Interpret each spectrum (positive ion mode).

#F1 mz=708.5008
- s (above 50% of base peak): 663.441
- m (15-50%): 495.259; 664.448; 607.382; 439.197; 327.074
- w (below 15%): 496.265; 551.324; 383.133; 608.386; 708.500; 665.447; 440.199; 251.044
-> Neutral losses: C2H7N to 663.441. Candidate ion formulas, none certain: C40H70NO9+ 0.10. Retention time: 590 s.

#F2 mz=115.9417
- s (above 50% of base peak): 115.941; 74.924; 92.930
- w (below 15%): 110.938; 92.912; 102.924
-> Reads as inorganic or metal-containing ion. Retention time: 436 s.

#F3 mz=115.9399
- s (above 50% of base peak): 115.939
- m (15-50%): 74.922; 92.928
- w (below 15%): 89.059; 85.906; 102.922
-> Reads as inorganic or metal-containing ion. Retention time: 423 s.

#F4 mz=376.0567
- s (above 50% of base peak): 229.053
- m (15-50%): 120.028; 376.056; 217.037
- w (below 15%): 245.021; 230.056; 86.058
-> Not annotated. Retention time: 156 s.

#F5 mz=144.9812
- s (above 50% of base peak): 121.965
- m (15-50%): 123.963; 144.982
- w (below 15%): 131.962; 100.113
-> Reads as inorganic or metal-containing ion. Retention time: 601 s.

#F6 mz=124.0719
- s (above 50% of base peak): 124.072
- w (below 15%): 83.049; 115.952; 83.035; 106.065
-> Ion formula probably C2H10N3O3+. A better scan would help confirm this. Retention time: 493 s.

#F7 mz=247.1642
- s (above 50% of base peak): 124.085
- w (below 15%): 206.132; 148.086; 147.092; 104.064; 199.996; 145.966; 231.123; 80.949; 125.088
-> Ion formula probably C12H19N6+. A better scan would help confirm this. Retention time: 594 s.
Peaks: m/z 148.086 C8H10N3+; m/z 147.092 C9H11N2+; m/z 124.085 C6H10N3+

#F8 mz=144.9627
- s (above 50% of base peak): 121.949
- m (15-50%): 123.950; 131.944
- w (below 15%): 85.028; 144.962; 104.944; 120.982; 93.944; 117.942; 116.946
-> Reads as inorganic or metal-containing ion. Retention time: 484 s.

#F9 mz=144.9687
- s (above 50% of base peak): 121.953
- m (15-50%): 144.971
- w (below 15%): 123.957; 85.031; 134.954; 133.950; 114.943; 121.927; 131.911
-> Reads as inorganic or metal-containing ion. Retention time: 516 s.

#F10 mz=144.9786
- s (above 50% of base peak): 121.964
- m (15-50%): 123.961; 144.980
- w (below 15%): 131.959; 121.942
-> Reads as inorganic or metal-containing ion. Retention time: 582 s.

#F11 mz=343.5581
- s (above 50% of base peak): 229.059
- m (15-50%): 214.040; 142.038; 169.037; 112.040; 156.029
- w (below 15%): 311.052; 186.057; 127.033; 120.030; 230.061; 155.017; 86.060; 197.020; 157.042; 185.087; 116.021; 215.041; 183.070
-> Small ions: 112.040 C5H6NO2+, 86.060 C4H8NO+. Retention time: 155 s.

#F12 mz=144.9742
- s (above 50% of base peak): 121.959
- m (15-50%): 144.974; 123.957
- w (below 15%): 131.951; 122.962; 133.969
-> Reads as inorganic or metal-containing ion. Retention time: 548 s.

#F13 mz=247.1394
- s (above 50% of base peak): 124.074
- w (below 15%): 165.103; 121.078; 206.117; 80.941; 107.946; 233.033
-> Ion formula probably C12H20N2NaO2+. Another ion of the same compound would help confirm this. Retention time: 505 s.
Peaks: m/z 165.103 C9H13N2O+

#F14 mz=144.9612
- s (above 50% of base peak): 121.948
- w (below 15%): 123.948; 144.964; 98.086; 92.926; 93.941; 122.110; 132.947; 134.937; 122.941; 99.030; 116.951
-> Reads as inorganic or metal-containing ion. A better scan would help confirm this. Retention time: 478 s.

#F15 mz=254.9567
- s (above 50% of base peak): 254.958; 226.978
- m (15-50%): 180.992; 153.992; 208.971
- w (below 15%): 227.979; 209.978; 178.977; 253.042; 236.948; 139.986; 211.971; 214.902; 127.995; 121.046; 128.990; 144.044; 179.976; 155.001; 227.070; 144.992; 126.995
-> Reads as inorganic or metal-containing ion. Retention time: 190 s.

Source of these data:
Species named by the depositors: Escherichia coli
Instrument: maXis 4G
Preparation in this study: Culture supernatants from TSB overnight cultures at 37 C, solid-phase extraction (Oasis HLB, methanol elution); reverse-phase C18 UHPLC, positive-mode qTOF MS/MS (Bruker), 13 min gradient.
Material: culture supernatant
Extract: solid-phase extraction, methanol eluate
Medium: tryptic soy broth
Data set: AMG Bloom Attack
Tags: bacteria, cultures, bloom
